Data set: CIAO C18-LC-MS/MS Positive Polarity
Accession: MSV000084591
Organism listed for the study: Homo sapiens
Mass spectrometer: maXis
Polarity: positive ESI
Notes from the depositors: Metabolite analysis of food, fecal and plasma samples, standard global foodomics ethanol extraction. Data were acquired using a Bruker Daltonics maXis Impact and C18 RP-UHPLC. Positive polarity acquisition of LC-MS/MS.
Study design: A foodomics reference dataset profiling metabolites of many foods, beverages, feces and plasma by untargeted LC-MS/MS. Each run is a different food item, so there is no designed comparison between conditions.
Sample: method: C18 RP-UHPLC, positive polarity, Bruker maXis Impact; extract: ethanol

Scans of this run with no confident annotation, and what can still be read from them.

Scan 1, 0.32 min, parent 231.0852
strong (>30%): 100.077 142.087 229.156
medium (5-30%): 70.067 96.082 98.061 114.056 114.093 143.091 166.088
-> Small ions: 166.088 C9H12NO2+, 114.056 C5H8NO2+, 100.077 C5H10NO+, 98.061 C5H8NO+, 96.082 C6H10N+. No formula scored well. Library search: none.

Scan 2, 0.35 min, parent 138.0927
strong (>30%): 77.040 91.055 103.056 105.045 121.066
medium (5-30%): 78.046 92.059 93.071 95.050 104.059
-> Precursor loses NH3 to 121.066, H2O + NH3 to 103.056, CH3NO to 93.071. Small ions: 121.066 C8H9O+, 95.050 C6H7O+, 93.071 C7H9+, 91.055 C7H7+. Often a marker: 91.055 (benzyl or tropylium); isomers are possible. No formula scored well. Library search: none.

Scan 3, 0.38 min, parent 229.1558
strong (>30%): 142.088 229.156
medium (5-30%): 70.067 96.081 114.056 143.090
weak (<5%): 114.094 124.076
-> Tentatively Tmap, CC(C(=O)N1CCCC1C(=O)[O-])[N+](C)(C)C (C11H21N2O3, [M]+).
Peak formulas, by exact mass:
  229.156 precursor
  142.088 C7H12NO2+ (C4H9NO lost)
  124.076 C7H10NO+
  114.056 C5H8NO2+
  96.081 C6H10N+
Chance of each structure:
  Tmap, CC(C(=O)N1CCCC1C(=O)[O-])[N+](C)(C)C as [M]+, p=0.68
  C[N+](C)(C)CCC(=O)N1CCCC1C(=O)O as [M]+ (in silico), p=0.03
  not listed, p=0.29

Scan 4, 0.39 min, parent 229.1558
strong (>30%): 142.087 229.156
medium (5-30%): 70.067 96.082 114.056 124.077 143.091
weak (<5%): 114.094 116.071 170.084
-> Tentatively Tmap, CC(C(=O)N1CCCC1C(=O)[O-])[N+](C)(C)C (C11H21N2O3, [M]+).
Peak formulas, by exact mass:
  229.156 precursor
  142.087 C7H12NO2+ (C4H9NO lost)
  124.077 C7H10NO+
  116.071 C5H10NO2+
  114.056 C5H8NO2+
  96.082 C6H10N+
Chance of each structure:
  Tmap, CC(C(=O)N1CCCC1C(=O)[O-])[N+](C)(C)C as [M]+, p=0.68
  C[N+](C)(C)CCC(=O)N1CCCC1C(=O)O as [M]+ (in silico), p=0.03
  not listed, p=0.29

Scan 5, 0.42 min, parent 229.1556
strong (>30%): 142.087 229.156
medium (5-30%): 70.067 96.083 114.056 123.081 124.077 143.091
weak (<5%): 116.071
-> Tentatively Tmap, CC(C(=O)N1CCCC1C(=O)[O-])[N+](C)(C)C (C11H21N2O3, [M]+).
Peak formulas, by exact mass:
  229.156 precursor
  142.087 C7H12NO2+ (C4H9NO lost)
  124.077 C7H10NO+
  116.071 C5H10NO2+
  114.056 C5H8NO2+
Chance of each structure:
  Tmap, CC(C(=O)N1CCCC1C(=O)[O-])[N+](C)(C)C as [M]+, p=0.66
  C[N+](C)(C)CCC(=O)N1CCCC1C(=O)O as [M]+ (in silico), p=0.03
  not listed, p=0.31

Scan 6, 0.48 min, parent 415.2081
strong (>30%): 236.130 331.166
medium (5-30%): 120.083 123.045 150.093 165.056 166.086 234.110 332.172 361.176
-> Small ions: 150.093 C9H12NO+. No formula scored well. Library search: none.

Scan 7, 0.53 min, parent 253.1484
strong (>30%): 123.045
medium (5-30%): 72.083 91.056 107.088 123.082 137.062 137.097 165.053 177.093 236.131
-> No formula scored well. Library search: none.

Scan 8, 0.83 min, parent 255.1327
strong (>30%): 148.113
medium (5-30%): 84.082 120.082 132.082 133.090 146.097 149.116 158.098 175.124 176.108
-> Ion C12H19N2O4+, likely [M+H]+ of C12H18N2O4; structure open.
Peak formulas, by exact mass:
  176.108 C11H14NO+ (CH5NO3 lost)
  175.124 C11H15N2+ (CH4O4 lost)
  158.098 C11H12N+ (CH7NO4 lost)
  148.113 C10H14N+
  146.097 C10H12N+
  133.090 C9H11N+•
  132.082 C9H10N+
  120.082 C8H10N+
  84.082 C5H10N+
Chance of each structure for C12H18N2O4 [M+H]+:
  pyrraline, NC(CCCCn1c(C=O)ccc1CO)C(=O)O, p=0.30
  not listed, p=0.70

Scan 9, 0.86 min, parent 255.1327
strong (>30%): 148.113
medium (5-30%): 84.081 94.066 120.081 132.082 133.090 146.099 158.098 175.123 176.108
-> Ion C12H19N2O4+, likely [M+H]+ of C12H18N2O4; structure open.
Peak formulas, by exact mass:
  176.108 C11H14NO+ (CH5NO3 lost)
  158.098 C11H12N+ (CH7NO4 lost)
  148.113 C10H14N+
  133.090 C9H11N+•
  132.082 C9H10N+
  120.081 C8H10N+
  94.066 C6H8N+
  84.081 C5H10N+
Chance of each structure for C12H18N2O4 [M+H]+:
  pyrraline, NC(CCCCn1c(C=O)ccc1CO)C(=O)O, p=0.30
  not listed, p=0.70

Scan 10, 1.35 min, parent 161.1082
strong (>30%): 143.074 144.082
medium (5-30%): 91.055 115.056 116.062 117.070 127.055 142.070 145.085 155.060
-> Likely Tryptamine, NCCc1c[nH]c2ccccc12 (C10H12N2, [M+H]+). Class: Indoles and derivatives.
Peak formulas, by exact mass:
  144.082 C10H10N+ (NH3 lost)
  143.074 C10H9N+•
  117.070 C9H9+ (CH4N2 lost)
  91.055 C7H7+ (C3H6N2 lost)
Chance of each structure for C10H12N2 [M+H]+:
  Tryptamine, NCCc1c[nH]c2ccccc12, p=0.83
  not listed, p=0.17

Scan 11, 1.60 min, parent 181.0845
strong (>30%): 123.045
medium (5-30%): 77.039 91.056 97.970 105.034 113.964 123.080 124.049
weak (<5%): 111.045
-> No formula scored well. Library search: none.

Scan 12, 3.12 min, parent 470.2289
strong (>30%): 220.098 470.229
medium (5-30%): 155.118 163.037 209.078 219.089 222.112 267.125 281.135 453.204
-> Precursor loses NH3 to 453.204. No formula scored well. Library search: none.

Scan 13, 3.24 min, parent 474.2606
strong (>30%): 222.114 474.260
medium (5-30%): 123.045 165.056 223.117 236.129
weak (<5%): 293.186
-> Likely Di-dihydrocaffeoyl spermidine, O=C(CCc1ccc(O)c(O)c1)NCCCCNCCCNC(=O)CCc1ccc(O)c(O)c1 (C25H35N3O6, [M+H]+). Class: Phenols.
Peak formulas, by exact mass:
  474.260 precursor
  236.129 C13H18NO3+ (piece *CCCCNC(=O)CCc1ccc(O)c(O)c1)
  222.114 C12H16NO3+ (piece *CCCNC(=O)CCc1ccc(O)c(O)c1)
  165.056 C9H9O3+ (piece *C(=O)CCc1ccc(O)c(O)c1)
Chance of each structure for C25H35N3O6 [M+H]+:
  Di-dihydrocaffeoyl spermidine, O=C(CCc1ccc(O)c(O)c1)NCCCCNCCCNC(=O)CCc1ccc(O)c(O)c1, p=0.81
  NCCCCN(CCCNC(=O)CCc1ccc(O)c(O)c1)C(=O)CCc1ccc(O)c(O)c1, p=0.06
  NCCCNCCCCN(C(=O)CCc1ccc(O)c(O)c1)C(=O)CCc1ccc(O)c(O)c1, p=0.03
  NCCCN(CCCCNC(=O)CCc1ccc(O)c(O)c1)C(=O)CCc1ccc(O)c(O)c1, p=0.03
  not listed, p=0.07

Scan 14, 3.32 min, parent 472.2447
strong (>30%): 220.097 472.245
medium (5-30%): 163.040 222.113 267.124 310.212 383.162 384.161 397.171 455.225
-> No formula scored well. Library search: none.

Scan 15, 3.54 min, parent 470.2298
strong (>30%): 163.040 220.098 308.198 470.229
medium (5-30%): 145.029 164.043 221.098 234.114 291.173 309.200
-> Tentatively NCCCN(CCCCNC(=O)C=Cc1ccc(O)c(O)c1)C(=O)C=Cc1ccc(O)c(O)c1 or a related isomer (C25H31N3O6, [M+H]+).
Peak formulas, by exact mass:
  470.229 precursor
  308.198 C16H26N3O3+
  291.173 C16H23N2O3+
  234.114 C13H16NO3+
  220.098 C12H14NO3+
  163.040 C9H7O3+
  145.029 C9H5O2+
Chance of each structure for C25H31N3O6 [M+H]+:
  Di-caffeoyl-spermidine, O=C(C=Cc1ccc(O)c(O)c1)NCCCCNCCCNC(=O)C=Cc1ccc(O)c(O)c1, p=0.30
  NCCCCN(CCCNC(=O)C=Cc1ccc(O)c(O)c1)C(=O)C=Cc1ccc(O)c(O)c1, p=0.11
  NCCCN(CCCCNC(=O)C=Cc1ccc(O)c(O)c1)C(=O)C=Cc1ccc(O)c(O)c1, p=0.06
  not listed, p=0.53
